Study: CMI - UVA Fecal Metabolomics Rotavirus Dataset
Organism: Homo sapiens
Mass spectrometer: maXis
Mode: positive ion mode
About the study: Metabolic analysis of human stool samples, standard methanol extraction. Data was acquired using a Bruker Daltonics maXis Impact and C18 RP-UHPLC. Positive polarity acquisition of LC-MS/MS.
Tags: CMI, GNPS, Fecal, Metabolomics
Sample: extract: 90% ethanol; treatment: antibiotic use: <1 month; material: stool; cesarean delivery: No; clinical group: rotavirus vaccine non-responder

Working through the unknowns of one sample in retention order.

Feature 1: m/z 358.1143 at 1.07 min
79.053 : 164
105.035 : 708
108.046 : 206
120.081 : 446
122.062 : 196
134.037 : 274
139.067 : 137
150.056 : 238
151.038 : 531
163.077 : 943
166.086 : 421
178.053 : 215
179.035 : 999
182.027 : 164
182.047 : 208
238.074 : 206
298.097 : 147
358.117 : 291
Ion formula probably C15H20NO9+. This scan alone may not settle the call.

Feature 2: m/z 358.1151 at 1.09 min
85.026 : 123
94.065 : 141
105.034 : 249 C7H5O+
120.080 : 401
121.085 : 288
135.044 : 220 C8H7O2+
150.057 : 225
151.040 : 576 C8H7O3+
152.072 : 95 C8H10NO2+
163.075 : 806 C10H11O2+
167.094 : 227 C9H13NO2+•
178.051 : 601 C9H8NO3+
179.034 : 999 C9H7O4+
196.064 : 200
214.076 : 112
238.074 : 389
239.054 : 158
358.112 : 117 C15H20NO9+ precursor
Ion formula probably C15H20NO9+. Confidence 0.84.

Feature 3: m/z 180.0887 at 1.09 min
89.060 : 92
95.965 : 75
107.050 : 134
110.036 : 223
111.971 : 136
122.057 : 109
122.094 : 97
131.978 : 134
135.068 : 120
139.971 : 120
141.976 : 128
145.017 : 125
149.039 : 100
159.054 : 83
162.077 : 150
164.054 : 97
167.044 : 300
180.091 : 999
Losses from the precursor: H2O to 162.077, CH3NO to 135.068. Low-mass fragments fit 107.050 C7H7O+, 89.060 C4H9O2+. Possible markers: 89.060 (polyethylene glycol unit).

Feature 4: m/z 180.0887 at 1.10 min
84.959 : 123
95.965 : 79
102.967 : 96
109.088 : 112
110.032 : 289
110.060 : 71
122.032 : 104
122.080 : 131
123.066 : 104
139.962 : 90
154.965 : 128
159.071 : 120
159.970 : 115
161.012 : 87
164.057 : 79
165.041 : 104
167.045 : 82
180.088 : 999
Ion formula probably C7H10N5O+. The call may need more than this one scan.

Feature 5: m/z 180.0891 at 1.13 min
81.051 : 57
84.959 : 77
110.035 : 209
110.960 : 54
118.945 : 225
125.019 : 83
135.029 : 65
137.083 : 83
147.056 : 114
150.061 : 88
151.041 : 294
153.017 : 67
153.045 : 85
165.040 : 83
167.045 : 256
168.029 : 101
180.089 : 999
Losses from the precursor: HNCO to 137.083. Low-mass fragments fit 110.035 C4H4N3O+.

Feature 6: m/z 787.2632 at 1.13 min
133.027 : 112
151.042 : 160
166.087 : 87 C9H12NO2+
178.051 : 148 C9H8NO3+
179.035 : 575 C9H7O4+
182.049 : 111
196.063 : 155 C12H8N2O+•
238.070 : 210
256.082 : 136 C11H14NO6+
298.098 : 82
316.104 : 116 C13H18NO8+
358.114 : 809 C15H20NO9+
359.125 : 91 C18H19N2O6+
376.126 : 999 C15H22NO10+
377.120 : 161
394.136 : 402 C15H24NO11+
395.141 : 102
622.031 : 574
Ion formula probably C30H47N2O22+. This ion alone may not settle the call. Confidence 0.80.

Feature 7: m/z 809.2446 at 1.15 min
295.078 : 56 C9H15N2O9+
310.099 : 57
358.110 : 49 C22H16NO4+
398.111 : 254 C17H20NO10+
416.119 : 999
417.117 : 139
Ion C30H46N2NaO22+, likely [2M+Na]+ of C15H23NO11; structure open. This ion alone may not settle the call. Confidence 0.89.

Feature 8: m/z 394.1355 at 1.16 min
122.061 : 105 C7H8NO+
123.045 : 91 C7H7O2+
134.061 : 90 C8H8NO+
150.056 : 260 C8H8NO2+
151.040 : 238 C8H7O3+
178.051 : 180 C9H8NO3+
179.035 : 999 C9H7O4+
180.038 : 96
182.046 : 180 C8H8NO4+
196.062 : 290
220.063 : 124
238.073 : 401
256.082 : 108 C11H14NO6+
298.095 : 143
316.106 : 253
334.115 : 136 C13H20NO9+ (C2H4O2 lost)
358.115 : 545 C15H20NO9+ (2 H2O lost)
376.126 : 635 C15H22NO10+ (H2O lost)
Tentatively CC(=O)NC1C(O)CC(O)(C(=O)O)OC1C(OC(C)=O)C(O)COC(C)=O or a related isomer (C15H23NO11, [M+H]+). Confidence 0.51.
Ranked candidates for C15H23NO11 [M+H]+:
- CC(=O)NC1C(O)CC(O)(C(=O)O)OC1C(OC(C)=O)C(O)COC(C)=O: 0.20
- CC(=O)NC1C(O)CC(O)(C(=O)O)OC1C(O)C(COC(C)=O)OC(C)=O: 0.14
- CC(=O)NC(C(O)CC(=O)C(=O)O)C(O)C(OC(C)=O)C(O)COC(C)=O: 0.06
- CC(=O)NC(C(O)CC(=O)C(=O)O)C(O)C(O)C(COC(C)=O)OC(C)=O: 0.04
- something else: 0.56

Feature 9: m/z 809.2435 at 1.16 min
137.085 : 59
158.012 : 47
167.086 : 42 C13H11+
182.009 : 50 C7H4NO5+
217.047 : 41 C10H10NaO4+
228.906 : 50
231.045 : 56
246.029 : 47
250.074 : 56
260.060 : 52
276.083 : 65
336.098 : 46
344.082 : 44
380.089 : 53
398.110 : 312 C17H20NO10+
416.061 : 60
416.116 : 999
417.121 : 206
Ion C30H46N2NaO22+, likely [2M+Na]+ of C15H23NO11; structure open. This ion alone may not settle the call. Confidence 0.83.

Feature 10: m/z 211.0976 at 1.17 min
81.035 : 41
85.100 : 73
90.941 : 41
105.034 : 575 C7H5O+ benzoyl
109.099 : 45
120.082 : 44
121.064 : 88
144.969 : 40
149.060 : 999 C9H9O2+ (*CCOC(=O)c1ccccc1)
150.022 : 46
150.062 : 163
151.072 : 56
158.079 : 43
165.107 : 51
Likely 2-(2-Hydroxyethoxy)ethyl benzoate, O=C(OCCOCCO)c1ccccc1 (C11H14O4, [M+H]+). This scan alone may not settle the call. Confidence 0.77.
Ranked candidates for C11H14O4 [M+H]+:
- 2-(2-Hydroxyethoxy)ethyl benzoate, O=C(OCCOCCO)c1ccccc1: 0.77
- something else: 0.23

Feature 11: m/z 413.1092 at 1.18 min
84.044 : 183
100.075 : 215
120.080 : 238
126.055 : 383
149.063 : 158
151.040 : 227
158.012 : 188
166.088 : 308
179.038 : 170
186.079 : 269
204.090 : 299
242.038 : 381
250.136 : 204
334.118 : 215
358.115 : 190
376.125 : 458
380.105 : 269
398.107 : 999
Low-mass fragments fit 126.055 C6H8NO2+.

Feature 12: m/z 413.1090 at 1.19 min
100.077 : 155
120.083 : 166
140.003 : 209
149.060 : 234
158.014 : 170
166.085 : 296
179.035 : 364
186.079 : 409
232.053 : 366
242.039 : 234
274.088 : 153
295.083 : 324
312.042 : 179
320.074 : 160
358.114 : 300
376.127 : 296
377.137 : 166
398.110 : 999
Low-mass fragments fit 100.077 C5H10NO+.

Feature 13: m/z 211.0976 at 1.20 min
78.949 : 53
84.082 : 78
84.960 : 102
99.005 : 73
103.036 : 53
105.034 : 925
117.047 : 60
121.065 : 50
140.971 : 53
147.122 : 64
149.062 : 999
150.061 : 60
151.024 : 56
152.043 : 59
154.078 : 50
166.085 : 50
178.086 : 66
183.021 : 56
Ion formula probably C11H15O4+. Some main peaks are unassigned, so the spectrum may be mixed.

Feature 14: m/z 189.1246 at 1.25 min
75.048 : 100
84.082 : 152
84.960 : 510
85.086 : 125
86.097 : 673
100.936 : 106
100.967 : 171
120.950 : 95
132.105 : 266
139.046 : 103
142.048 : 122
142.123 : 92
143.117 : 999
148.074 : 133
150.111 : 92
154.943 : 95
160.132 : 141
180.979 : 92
Ion C8H17N2O3+, likely [M+H]+ of C8H16N2O3; structure open. Some main peaks are unassigned, so the spectrum may be mixed.

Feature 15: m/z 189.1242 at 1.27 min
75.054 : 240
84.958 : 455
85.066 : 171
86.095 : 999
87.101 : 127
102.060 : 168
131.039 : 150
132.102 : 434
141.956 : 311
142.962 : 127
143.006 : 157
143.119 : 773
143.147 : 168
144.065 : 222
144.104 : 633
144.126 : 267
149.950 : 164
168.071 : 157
Ion C8H17N2O3+, likely [M+H]+ of C8H16N2O3; structure open. Some main peaks are unassigned, so the spectrum may be mixed.
